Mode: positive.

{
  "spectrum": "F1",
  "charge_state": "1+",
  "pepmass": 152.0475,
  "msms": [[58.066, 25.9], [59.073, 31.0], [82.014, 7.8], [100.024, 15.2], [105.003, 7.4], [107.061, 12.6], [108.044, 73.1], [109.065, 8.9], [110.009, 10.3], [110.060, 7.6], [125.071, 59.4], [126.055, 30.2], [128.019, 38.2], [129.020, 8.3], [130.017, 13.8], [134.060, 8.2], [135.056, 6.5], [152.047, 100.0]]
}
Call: Best ion formula, uncertain: C6H11KNO+. This ion alone may not settle the call. Some main peaks are unassigned, so the spectrum may be mixed. RT 3.3 min.

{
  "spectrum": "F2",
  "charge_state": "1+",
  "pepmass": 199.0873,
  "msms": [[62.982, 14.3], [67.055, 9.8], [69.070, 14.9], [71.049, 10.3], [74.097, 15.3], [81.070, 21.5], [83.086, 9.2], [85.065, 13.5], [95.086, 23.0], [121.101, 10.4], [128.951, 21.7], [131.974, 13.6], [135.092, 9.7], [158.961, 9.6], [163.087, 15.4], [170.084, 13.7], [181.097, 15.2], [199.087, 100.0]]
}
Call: Best ion formula, uncertain: C12H11N2O+. This scan alone may not settle the call. RT 3.3 min.

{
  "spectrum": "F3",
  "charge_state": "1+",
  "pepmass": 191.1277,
  "msms": [[57.070, 8.9, "C4H9+"], [59.050, 37.0, "C3H7O+"], [73.029, 100.0, "C3H5O2+"], [74.032, 5.7], [81.034, 5.0, "C5H5O+"], [83.049, 4.7, "C5H7O+"], [89.060, 3.4], [96.045, 6.6], [105.963, 5.4], [108.044, 14.5], [110.060, 3.6], [119.049, 4.0], [122.060, 8.6], [128.019, 28.1], [164.071, 7.1], [165.055, 4.5], [173.071, 5.5], [174.076, 3.4]]
}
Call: C9H19O4+; most likely C9H18O4 as [M+H]+. No structure assigned. RT 3.4 min.
Candidates for C9H18O4 [M+H]+, with the chance of each: 2-(2-butoxyethoxy)ethyl formate, CCCCOCCOCCOC=O (0.14); none of these (0.86)

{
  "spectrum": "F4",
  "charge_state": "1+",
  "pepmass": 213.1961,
  "msms": [[55.055, 19.9, "C4H7+"], [69.070, 23.9, "C5H9+"], [73.040, 100.0, "C2H5N2O+"], [80.050, 62.3, "C5H6N+"], [81.070, 18.5, "C6H9+"], [88.076, 31.3, "C4H10NO+"], [95.086, 18.5, "C7H11+"], [97.065, 24.9, "C6H9O+"], [107.085, 27.5, "C8H11+"], [109.101, 24.0, "C8H13+"], [121.101, 65.1, "C9H13+ loss of C3H12N2O"], [123.080, 29.2], [137.096, 57.6], [149.133, 21.7, "C11H17+ loss of CH8N2O"], [177.128, 28.6], [195.138, 41.4], [196.133, 20.6], [213.196, 69.5, "precursor"]]
}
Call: Best ion formula, uncertain: C12H25N2O+. This spectrum alone may not be enough to confirm it. RT 3.4 min.

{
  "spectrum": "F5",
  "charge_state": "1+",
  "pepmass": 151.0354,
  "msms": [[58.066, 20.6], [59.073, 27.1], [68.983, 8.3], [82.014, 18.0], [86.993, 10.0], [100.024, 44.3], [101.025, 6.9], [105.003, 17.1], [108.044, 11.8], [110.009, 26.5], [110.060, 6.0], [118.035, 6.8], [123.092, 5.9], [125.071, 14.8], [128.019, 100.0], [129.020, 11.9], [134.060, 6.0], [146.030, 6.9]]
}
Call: Probably not a sample metabolite as such: magnesium adduct ion, MgC5H7N2O2+. This scan alone may not settle the call. RT 3.4 min.

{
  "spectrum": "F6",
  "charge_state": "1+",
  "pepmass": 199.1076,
  "msms": [[62.982, 49.0], [69.070, 30.8, "C5H9+"], [74.097, 42.4, "C4H12N+"], [81.070, 27.3, "C6H9+"], [93.070, 27.2, "C7H9+"], [95.086, 42.7, "C7H11+"], [97.065, 33.4, "C6H9O+"], [121.076, 45.3, "C7H9N2+ loss of C2H6O3"], [123.081, 27.2, "C8H11O+ loss of CH4N2O2"], [128.951, 78.7], [131.974, 57.5], [135.092, 40.8, "C8H11N2+ loss of CH2O2 + H2O"], [158.962, 33.8], [163.087, 59.8, "C9H11N2O+ loss of 2 H2O"], [170.084, 49.3], [171.092, 28.0], [181.098, 49.4, "C9H13N2O2+ loss of H2O"], [199.107, 100.0, "precursor"]]
}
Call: Best ion formula, uncertain: C9H15N2O3+. RT 3.5 min.
Candidates for C9H14N2O3 [M+H]+, with the chance of each: Metharbital, CCC1(CC)C(=O)NC(=O)N(C)C1=O (0.46); none of these (0.54)

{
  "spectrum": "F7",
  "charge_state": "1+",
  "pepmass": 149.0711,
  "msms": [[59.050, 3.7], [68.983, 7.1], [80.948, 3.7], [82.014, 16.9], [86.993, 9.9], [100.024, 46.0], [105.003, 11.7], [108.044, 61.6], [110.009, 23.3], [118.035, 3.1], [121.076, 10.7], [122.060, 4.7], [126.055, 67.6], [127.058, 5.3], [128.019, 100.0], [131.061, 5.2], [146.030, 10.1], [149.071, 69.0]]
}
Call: Composition C8H9N2O+; not identified further. This scan alone may not settle the call. Some main peaks are unassigned, so the spectrum may be mixed. RT 3.5 min.

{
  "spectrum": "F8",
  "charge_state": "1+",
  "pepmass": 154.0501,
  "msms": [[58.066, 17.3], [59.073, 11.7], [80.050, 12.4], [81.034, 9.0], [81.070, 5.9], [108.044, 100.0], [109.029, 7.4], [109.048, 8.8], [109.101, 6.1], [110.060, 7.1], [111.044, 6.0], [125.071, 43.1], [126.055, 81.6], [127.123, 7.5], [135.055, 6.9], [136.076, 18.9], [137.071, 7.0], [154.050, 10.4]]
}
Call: Precursor loses CO to 126.055, CH2O2 to 108.044, C2H2O3 to 80.050. Fragments with one fitting formula: 126.055 C6H8NO2+, 111.044 C6H7O2+, 110.060 C6H8NO+, 109.029 C6H5O2+, 108.044 C6H6NO+, 81.034 C5H5O+, 80.050 C5H6N+. No formula scored well. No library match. RT 3.5 min.

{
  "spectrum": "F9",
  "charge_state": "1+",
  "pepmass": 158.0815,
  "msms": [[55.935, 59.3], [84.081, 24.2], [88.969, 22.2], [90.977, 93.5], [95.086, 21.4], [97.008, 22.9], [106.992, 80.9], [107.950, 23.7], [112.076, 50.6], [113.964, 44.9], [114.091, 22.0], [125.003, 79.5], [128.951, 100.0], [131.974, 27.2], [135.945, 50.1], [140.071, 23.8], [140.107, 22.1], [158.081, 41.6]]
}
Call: Composition C7H12NO3+; not identified further. Some main peaks are unassigned, so the spectrum may be mixed. RT 3.5 min.

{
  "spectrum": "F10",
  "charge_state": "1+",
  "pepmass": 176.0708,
  "msms": [[73.029, 8.7, "C3H5O2+"], [78.022, 6.4], [80.050, 31.1, "C5H6N+ loss of C5H4O2"], [81.034, 15.4, "C5H5O+ loss of C5H5NO"], [108.044, 20.2, "C6H6NO+ loss of C4H4O"], [109.029, 6.8, "C6H5O2+ loss of C4H5N"], [126.017, 6.0], [128.951, 18.9], [130.086, 11.7], [131.060, 11.3], [141.091, 8.0], [148.076, 19.4, "C9H10NO+ loss of CO"], [149.024, 19.4], [159.081, 6.7], [159.092, 7.9], [176.071, 100.0, "precursor"]]
}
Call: C10H10NO2+; most likely C10H9NO2 as [M+H]+. No structure assigned. RT 3.5 min.
Candidates for C10H9NO2 [M+H]+, with the chance of each: 1-(furan-3-yl)-N-(furan-3-ylmethyl)methanimine, C(=NCc1ccoc1)c1ccoc1 (0.09); 5-(furan-2-ylmethyl)-1H-pyrrole-2-carbaldehyde, O=Cc1ccc(Cc2ccco2)[nH]1 (0.05); O=Cc1cccn1Cc1ccco1 (0.04); none of these (0.82)

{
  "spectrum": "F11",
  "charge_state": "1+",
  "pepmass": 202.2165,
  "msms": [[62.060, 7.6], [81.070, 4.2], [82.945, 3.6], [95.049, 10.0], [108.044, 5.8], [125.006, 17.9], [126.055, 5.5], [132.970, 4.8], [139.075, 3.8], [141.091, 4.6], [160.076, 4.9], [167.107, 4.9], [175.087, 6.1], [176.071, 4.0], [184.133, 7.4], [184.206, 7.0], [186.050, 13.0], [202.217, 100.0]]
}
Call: Composition C12H28NO+; not identified further. This scan alone may not settle the call. RT 3.6 min.

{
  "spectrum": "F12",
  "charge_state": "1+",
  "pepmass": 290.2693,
  "msms": [[88.076, 9.1, "C4H10NO+"], [102.091, 9.8, "C5H12NO+"], [122.020, 3.1], [123.081, 4.6, "C8H11O+"], [125.064, 3.9], [129.055, 27.8], [172.099, 4.4], [228.232, 44.4, "C14H30NO+ loss of C2H6O2"], [229.236, 9.0], [242.924, 4.2], [264.901, 3.6], [290.269, 100.0, "precursor"]]
}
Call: Tentatively 2-[decyl-[2-(2-hydroxyethoxy)ethyl]amino]ethanol, CCCCCCCCCCN(CCO)CCOCCO or a related isomer (C16H35NO3, [M+H]+). RT 3.6 min.
Candidates for C16H35NO3 [M+H]+, with the chance of each: 2-[decyl-[2-(2-hydroxyethoxy)ethyl]amino]ethanol, CCCCCCCCCCN(CCO)CCOCCO (0.63); none of these (0.37)

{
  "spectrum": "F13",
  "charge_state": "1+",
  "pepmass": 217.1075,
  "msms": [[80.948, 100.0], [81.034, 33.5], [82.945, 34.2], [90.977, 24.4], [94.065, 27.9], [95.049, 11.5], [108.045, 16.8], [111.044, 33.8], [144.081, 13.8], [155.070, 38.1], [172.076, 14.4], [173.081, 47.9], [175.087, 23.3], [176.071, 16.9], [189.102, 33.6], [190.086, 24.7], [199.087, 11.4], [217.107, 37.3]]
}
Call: Best ion formula, uncertain: C10H17O5+. This spectrum alone may not be enough to confirm it. Some main peaks are unassigned, so the spectrum may be mixed. RT 3.6 min.

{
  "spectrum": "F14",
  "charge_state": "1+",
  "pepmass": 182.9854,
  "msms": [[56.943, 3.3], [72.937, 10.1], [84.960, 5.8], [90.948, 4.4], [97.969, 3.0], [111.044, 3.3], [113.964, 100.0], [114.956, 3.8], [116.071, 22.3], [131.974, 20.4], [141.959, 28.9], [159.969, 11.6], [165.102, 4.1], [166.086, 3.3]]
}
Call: Reads as inorganic or metal-containing ion. RT 3.6 min.

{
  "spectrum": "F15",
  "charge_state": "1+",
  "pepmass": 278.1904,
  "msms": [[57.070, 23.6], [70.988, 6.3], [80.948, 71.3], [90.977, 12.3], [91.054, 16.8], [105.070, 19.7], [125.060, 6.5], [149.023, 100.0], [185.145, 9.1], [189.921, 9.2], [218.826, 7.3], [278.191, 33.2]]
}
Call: Composition C20H24N+; not identified further. This scan alone may not settle the call. Some main peaks are unassigned, so the spectrum may be mixed. RT 3.6 min.

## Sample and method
Mass spectrometer: Q Exactive
This injection: run type: blank; method: no injection blank
Keywords: Human milk, Breastmilk
